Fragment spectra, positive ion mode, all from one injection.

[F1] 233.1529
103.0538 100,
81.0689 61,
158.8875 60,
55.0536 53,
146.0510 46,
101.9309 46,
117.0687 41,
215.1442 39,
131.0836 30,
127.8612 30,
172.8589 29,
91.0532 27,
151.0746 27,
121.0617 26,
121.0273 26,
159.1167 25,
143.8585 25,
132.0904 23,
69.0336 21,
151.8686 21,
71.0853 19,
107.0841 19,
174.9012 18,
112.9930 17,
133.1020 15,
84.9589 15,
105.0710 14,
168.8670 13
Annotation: Tentative composition C15H21O2+. Retention time: 9.6 min.

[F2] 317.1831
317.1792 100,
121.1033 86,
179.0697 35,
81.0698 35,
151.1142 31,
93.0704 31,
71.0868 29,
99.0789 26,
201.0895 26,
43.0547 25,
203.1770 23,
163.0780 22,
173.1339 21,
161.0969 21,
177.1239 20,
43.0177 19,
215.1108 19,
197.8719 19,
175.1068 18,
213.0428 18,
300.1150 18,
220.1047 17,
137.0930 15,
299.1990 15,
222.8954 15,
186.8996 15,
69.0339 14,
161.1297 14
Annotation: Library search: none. No formula scored well. Small ions: 93.0704 C7H9+, 81.0698 C6H9+, 43.0547 C3H7+, 43.0177 C2H3O+. Retention time: 9.8 min.

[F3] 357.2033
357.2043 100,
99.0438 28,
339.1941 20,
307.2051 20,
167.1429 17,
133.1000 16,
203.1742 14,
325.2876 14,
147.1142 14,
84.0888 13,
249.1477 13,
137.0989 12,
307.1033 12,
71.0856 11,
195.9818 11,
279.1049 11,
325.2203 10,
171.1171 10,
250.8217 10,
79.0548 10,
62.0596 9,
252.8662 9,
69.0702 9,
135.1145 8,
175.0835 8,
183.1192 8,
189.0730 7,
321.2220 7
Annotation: Tentative composition C20H30NaO4+. Retention time: 9.9 min.

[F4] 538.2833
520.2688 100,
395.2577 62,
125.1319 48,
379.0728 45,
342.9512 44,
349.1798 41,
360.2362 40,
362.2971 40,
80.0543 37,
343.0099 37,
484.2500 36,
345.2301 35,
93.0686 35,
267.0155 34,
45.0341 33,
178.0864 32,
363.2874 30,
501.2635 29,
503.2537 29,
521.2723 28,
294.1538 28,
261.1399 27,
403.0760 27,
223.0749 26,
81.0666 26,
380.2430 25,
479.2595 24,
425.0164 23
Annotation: [M+Na]+ of C26H45NO7S; a weak lead is Taurocholic acid, CC(CCC(=O)NCCS(=O)(=O)O)C1CCC2C3C(O)CC4CC(O)CCC4(C)C3CC(O)C12C or something close to it. Class: Steroids and steroid derivatives. A better scan would help confirm this. Retention time: 9.6 min.
Peaks:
  45.0341: C2H5O+
  93.0686: C7H9+
  125.1319: C9H17+
  178.0864: C10H12NO2+
  349.1798: C18H30NaO3S+ (loss of C8H15NO4)
  520.2688: C26H43NNaO6S+ (loss of H2O)

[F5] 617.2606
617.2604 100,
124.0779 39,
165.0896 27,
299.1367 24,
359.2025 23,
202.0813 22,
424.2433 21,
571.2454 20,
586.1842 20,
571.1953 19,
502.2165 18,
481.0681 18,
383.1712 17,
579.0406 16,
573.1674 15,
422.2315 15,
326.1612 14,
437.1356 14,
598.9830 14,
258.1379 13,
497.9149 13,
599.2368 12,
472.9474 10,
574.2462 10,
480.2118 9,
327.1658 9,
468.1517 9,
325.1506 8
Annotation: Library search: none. No formula scored well. Retention time: 9.7 min.

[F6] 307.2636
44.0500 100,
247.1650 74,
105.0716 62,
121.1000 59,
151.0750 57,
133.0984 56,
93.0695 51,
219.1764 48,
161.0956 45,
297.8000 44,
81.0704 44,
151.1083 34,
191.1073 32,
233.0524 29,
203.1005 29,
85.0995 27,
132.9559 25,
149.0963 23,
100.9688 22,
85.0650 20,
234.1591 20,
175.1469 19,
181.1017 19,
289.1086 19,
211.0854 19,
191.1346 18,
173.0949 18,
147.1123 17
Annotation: Tentative composition C20H35O2+. Much of the strong signal is not assigned to this ion. Retention time: 9.6 min.

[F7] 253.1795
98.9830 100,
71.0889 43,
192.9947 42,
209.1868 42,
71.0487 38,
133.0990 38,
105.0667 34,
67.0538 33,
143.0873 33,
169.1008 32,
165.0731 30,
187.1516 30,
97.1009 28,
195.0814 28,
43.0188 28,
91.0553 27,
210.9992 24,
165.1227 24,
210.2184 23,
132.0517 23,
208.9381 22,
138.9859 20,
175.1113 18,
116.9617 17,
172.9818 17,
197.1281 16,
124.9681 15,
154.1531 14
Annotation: Tentative composition C15H25O3+. Much of the strong signal is not assigned to this ion. Retention time: 9.7 min.

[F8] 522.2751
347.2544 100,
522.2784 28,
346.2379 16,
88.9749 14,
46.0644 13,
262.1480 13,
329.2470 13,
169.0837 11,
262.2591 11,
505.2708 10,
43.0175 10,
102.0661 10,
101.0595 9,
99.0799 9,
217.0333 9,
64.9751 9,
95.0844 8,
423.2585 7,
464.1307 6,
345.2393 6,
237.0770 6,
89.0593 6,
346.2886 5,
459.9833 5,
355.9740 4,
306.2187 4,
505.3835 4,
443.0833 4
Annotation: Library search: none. No formula scored well. Small ions: 89.0593 C4H9O2+, 46.0644 C2H8N+, 43.0175 C2H3O+. Retention time: 9.6 min.

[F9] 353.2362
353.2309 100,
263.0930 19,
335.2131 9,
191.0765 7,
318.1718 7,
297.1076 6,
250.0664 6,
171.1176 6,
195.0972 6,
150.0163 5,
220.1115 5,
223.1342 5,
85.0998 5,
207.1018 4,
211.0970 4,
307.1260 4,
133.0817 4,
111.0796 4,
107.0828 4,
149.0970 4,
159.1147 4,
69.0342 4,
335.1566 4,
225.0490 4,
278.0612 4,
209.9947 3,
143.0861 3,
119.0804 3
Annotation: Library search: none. No formula scored well. Small ions: 149.0970 C10H13O+, 143.0861 C11H11+, 119.0804 C4H11N2O2+, 69.0342 C4H5O+. Retention time: 9.8 min.

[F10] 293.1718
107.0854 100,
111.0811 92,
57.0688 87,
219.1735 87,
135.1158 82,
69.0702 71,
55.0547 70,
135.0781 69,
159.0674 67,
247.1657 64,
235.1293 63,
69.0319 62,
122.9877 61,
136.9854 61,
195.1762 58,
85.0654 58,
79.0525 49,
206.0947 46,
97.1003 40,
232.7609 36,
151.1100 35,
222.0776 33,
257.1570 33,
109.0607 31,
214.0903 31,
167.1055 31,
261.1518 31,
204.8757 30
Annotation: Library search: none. No formula scored well. Mass differences fit CH2O2 to 247.1657. Small ions: 111.0811 C7H11O+, 107.0854 C8H11+, 97.1003 C7H13+, 85.0654 C5H9O+, 69.0702 C5H9+, 57.0688 C4H9+, 55.0547 C4H7+. Retention time: 9.8 min.

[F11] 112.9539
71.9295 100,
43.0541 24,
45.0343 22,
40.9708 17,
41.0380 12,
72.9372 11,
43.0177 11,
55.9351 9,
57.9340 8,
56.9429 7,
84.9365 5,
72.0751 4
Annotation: Likely inorganic or metal-containing ion. Retention time: 9.7 min.

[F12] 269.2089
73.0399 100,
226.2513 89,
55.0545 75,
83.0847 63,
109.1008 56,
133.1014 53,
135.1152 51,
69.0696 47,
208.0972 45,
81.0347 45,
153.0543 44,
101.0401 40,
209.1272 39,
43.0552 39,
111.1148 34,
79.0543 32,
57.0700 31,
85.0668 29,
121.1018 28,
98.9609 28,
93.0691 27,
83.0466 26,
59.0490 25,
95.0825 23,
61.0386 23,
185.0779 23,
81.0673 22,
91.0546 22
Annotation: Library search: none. No formula scored well. Small ions: 109.1008 C8H13+, 83.0847 C6H11+, 69.0696 C5H9+, 59.0490 C3H7O+, 57.0700 C4H9+, 55.0545 C4H7+, 43.0552 C3H7+. Retention time: 9.8 min.

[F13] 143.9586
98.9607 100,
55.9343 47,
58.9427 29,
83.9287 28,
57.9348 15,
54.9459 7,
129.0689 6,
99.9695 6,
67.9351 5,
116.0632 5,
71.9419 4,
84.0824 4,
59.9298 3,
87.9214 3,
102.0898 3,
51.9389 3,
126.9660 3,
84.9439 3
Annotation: Likely inorganic or metal-containing ion. Retention time: 9.8 min.

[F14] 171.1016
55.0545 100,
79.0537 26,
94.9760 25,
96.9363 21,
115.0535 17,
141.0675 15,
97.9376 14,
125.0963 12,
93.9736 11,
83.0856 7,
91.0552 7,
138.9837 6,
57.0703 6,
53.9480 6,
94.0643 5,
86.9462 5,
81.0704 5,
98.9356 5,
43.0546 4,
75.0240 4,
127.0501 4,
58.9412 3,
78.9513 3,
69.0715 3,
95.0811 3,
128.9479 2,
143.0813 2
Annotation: Ion C9H15O3+, likely [M+H]+ of C9H14O3; structure open. Retention time: 9.7 min.
Peaks:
  43.0546: C3H7+ (loss of C6H8O3)
  55.0545: C4H7+ (loss of C5H8O3)
  57.0703: C4H9+ (loss of C5H6O3)
  79.0537: C6H7+ (loss of C3H8O3)
  81.0704: C6H9+ (loss of C3H6O3)
  83.0856: C6H11+ (loss of C3H4O3)
  91.0552: C7H7+ (loss of C2H8O3)
  125.0963: C8H13O+ (loss of CH2O2)

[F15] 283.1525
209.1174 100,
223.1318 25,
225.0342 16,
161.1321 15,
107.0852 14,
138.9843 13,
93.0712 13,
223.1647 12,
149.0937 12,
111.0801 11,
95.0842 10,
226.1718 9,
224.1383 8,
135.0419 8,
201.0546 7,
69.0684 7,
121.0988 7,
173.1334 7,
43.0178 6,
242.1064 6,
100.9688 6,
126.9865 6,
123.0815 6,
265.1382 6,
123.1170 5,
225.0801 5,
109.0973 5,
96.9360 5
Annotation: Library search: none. Ranked ion formulas (unconfirmed): C15H23O5+ (43% of fragment height); C13H24NaO5+ (61% of fragment height). Top candidate: [M+H]+ of C15H22O5. If C15H23O5+: fragments: 223.1318 C13H19O3+, 209.1174 C12H17O3+, 173.1334 C13H17+, 161.1321 C12H17+, 123.1170 C9H15+, 111.0801 C7H11O+, 107.0852 C8H11+, 43.0178 C2H3O+. Mass differences fit C2H4O2 to 223.1318. Retention time: 9.8 min.

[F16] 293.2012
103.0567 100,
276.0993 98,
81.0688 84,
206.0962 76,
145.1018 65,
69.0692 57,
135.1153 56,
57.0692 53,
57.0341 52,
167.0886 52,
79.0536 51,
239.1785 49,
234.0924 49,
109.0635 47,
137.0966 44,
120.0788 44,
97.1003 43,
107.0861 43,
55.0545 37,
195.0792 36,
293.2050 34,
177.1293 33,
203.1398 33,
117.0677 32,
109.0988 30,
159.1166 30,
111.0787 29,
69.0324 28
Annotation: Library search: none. No formula scored well. Small ions: 159.1166 C12H15+, 145.1018 C11H13+, 107.0861 C8H11+, 97.1003 C7H13+, 69.0692 C5H9+, 57.0692 C4H9+, 57.0341 C3H5O+, 55.0545 C4H7+. Retention time: 9.7 min.

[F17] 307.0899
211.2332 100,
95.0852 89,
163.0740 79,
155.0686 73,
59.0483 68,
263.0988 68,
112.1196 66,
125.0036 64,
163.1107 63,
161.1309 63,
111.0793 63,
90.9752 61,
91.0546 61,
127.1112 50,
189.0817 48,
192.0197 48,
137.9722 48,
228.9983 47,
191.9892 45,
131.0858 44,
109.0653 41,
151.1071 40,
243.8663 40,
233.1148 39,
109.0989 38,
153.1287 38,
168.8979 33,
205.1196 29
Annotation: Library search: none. No formula scored well. Mass differences fit CO2 to 263.0988. Small ions: 151.1071 C5H15N2O3+, 109.0653 C7H9O+, 95.0852 C7H11+, 91.0546 C7H7+, 59.0483 C3H7O+. Commonly read as 91.0546 (benzyl or tropylium), though other structures fit. Retention time: 9.8 min.

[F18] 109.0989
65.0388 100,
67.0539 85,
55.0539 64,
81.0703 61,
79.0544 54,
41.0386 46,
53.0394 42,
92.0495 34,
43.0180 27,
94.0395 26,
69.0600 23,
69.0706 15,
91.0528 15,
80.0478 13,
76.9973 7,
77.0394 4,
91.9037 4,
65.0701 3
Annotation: Tentative composition C6H14Na+. Much of the strong signal is not assigned to this ion. Retention time: 9.6 min.

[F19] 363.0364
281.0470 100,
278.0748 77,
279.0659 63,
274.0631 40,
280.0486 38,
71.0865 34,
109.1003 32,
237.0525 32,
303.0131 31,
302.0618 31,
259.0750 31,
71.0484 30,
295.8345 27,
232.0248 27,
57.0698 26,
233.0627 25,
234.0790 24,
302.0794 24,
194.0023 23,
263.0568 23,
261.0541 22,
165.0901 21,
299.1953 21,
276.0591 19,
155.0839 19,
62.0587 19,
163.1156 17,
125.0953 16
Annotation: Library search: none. No formula scored well. Mass differences fit C2H4O2 to 303.0131. Small ions: 71.0865 C5H11+, 62.0587 C2H8NO+, 57.0698 C4H9+. Retention time: 9.7 min.

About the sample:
Source: Homo sapiens
Acquired on: 6545 Q-TOF LC/MS
Sample: method: reversed-phase LC; dose: 5 uL injection
Title: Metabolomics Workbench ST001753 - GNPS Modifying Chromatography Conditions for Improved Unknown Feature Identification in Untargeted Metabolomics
Keywords: GNPS
Repository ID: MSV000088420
